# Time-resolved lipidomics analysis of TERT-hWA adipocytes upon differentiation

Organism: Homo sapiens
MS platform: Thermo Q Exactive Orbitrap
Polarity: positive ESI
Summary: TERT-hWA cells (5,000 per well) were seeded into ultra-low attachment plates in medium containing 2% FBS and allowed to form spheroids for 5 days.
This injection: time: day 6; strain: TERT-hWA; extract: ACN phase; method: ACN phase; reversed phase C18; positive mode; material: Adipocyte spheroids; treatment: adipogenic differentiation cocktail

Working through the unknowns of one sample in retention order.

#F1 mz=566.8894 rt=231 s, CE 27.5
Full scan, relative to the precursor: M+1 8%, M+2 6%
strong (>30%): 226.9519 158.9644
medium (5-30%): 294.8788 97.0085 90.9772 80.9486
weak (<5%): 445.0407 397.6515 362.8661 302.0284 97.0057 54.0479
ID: Likely inorganic or metal-containing ion. (p = 0.80)

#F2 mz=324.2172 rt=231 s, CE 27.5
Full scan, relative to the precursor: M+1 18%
strong (>30%): 149.0237 [C8H5O3+] 66.0696
medium (5-30%): 209.0811 [C11H13O4+] 191.0711 165.8978 120.0038 101.0968 [C6H13O+] 101.0605 [C5H9O2+] 97.0084 97.0056 89.0604 87.0448 [C4H7O2+] 80.9485 72.9456 66.0715 59.0500 [C3H7O+] 57.0708 [C4H9+]
ID: Ion formula probably C18H30NO4+. Class: Benzene and substituted derivatives. (p = 0.73).
Structure candidates for C18H26O4 [M+NH4]+, most likely first: 4-O-heptyl 1-O-propyl benzene-1,4-dicarboxylate, CCCCCCCOC(=O)c1ccc(C(=O)OCCC)cc1 (6%) | 2-O-heptyl 1-O-propyl benzene-1,2-dicarboxylate, CCCCCCCOC(=O)c1ccccc1C(=O)OCCC (4%) | none of these (90%)

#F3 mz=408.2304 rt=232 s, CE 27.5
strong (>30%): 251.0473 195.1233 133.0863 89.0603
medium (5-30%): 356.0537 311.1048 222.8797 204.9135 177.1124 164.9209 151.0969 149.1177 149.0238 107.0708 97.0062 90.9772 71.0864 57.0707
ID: Small ions: 151.0969 C6H15O4+, 149.1177 C7H17O3+, 133.0863 C6H13O3+, 107.0708 C4H11O3+, 89.0603 C4H9O2+. Possible markers: 133.0863 (polyethylene glycol unit), 89.0603 (polyethylene glycol unit). The spectrum may be mixed.

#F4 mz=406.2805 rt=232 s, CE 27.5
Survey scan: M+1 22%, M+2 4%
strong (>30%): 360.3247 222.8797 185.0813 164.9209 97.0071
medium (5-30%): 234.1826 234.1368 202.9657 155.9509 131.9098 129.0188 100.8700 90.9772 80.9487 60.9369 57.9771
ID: Ion formula probably C20H40NO7+. A better scan would help confirm this. Much of the strong signal is not assigned to this ion.

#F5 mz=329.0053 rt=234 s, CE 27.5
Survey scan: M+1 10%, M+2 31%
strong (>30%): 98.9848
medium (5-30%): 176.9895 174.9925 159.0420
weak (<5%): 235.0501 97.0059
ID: Ion formula probably C9H19Cl3O4P+. What was isolated is the M+2 isotope of that ion.

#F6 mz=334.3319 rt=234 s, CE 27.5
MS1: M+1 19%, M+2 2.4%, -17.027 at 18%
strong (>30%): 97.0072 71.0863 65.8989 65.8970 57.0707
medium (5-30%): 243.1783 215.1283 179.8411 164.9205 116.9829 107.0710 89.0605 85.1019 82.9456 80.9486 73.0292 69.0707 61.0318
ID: Ion formula probably C19H44NO3+. A better scan would help confirm this. Much of the strong signal is not assigned to this ion.

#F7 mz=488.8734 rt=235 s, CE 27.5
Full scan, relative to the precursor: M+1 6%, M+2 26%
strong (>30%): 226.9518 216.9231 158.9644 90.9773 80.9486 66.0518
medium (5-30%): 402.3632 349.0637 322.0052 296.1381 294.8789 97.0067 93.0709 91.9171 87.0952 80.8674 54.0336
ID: Likely inorganic or metal-containing ion. (p = 0.80)

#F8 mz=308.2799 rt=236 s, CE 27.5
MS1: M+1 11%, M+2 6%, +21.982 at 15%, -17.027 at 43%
strong (>30%): 164.9208 151.0968 [C6H15O4+] 89.0604 85.1018 [C6H13+]
medium (5-30%): 274.9129 228.8399 166.9165 165.9200 149.1174 [C7H17O3+] 133.0863 107.0710 [C4H11O3+] 101.0603 [C5H9O2+] 97.0069 71.0863 [C5H11+] 59.8923 59.0499 [C3H7O+] 57.0707 [C4H9+] 53.9116
ID: C16H38NO4+; most likely C16H34O4 as [M+NH4]+. No structure assigned. Class: Organooxygen compounds. (p = 0.85).
Structure candidates for C16H34O4 [M+NH4]+, most likely first: 2-[2-(2-decoxyethoxy)ethoxy]ethanol, CCCCCCCCCCOCCOCCOCCO (22%) | 2-[2-(2-decan-2-yloxyethoxy)ethoxy]ethanol, CCCCCCCCC(C)OCCOCCOCCO (16%) | 2-[2-[2-(3-methylnonoxy)ethoxy]ethoxy]ethanol, CCCCCCC(C)CCOCCOCCOCCO (3%) | 2-[2-(2-decan-3-yloxyethoxy)ethoxy]ethanol, CCCCCCCC(CC)OCCOCCOCCO (3%) | none of these (56%)
